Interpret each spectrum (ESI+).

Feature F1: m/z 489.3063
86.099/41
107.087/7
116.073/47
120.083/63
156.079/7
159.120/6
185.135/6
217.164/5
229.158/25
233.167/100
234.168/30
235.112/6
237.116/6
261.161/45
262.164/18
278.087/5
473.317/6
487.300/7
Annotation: Likely formula C26H40N4O5 ([M+H]+, ion C26H41N4O5+). Likely class: Polypeptides. This scan alone may not settle the call. Confidence 0.86. Elutes at 250 s.
Peaks:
233.167 = C14H21N2O+
229.158 = C11H21N2O3+
217.164 = C15H21O+
185.135 = C14H17+
159.120 = C12H15+
156.079 = C6H10N3O2+
120.083 = C8H10N+
116.073 = C5H10NO2+
107.087 = C8H11+
86.099 = C5H12N+

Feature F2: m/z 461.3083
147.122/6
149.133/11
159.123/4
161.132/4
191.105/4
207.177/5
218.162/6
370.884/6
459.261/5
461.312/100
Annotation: Tentatively CC(C)C(C)C=CC(C)C1CCC2C(=CC3C4=C(CCC(O)C4)CS3(=O)=O)CCCC21C (C28H44O3S, [M+H]+). Elutes at 350 s.

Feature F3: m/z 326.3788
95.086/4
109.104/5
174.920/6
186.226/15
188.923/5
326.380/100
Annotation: [M]+ of C22H48N; probably Didecyl-dimethylammonium, CCCCCCCCCC[N+](C)(C)CCCCCCCCCC or a near isomer. Elutes at 445 s.

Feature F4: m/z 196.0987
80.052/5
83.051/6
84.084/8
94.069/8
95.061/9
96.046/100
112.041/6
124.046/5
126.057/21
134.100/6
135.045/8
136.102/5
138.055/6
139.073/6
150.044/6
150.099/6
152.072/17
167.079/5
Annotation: Ion formula probably C10H14NO3+. This scan alone may not settle the call. Confidence 0.79. Elutes at 23 s.
Peaks:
152.072 = C8H10NO2+ (loss of C2H4O)
138.055 = C7H8NO2+ (loss of C3H6O)
135.045 = C8H7O2+ (loss of C2H7NO)
126.057 = C6H8NO2+ (loss of C4H6O)
112.041 = C5H6NO2+ (loss of C5H8O)
96.046 = C5H6NO+ (loss of C5H8O2)
83.051 = C5H7O+ (loss of C5H7NO2)
80.052 = C5H6N+ (loss of C5H8O3)

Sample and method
Source: Mus musculus
MS platform: maXis
Genotype: TH-Cre
Material: feces
Time: day 1 of C21
Treatment: activating DREADD virus with C21
Accession: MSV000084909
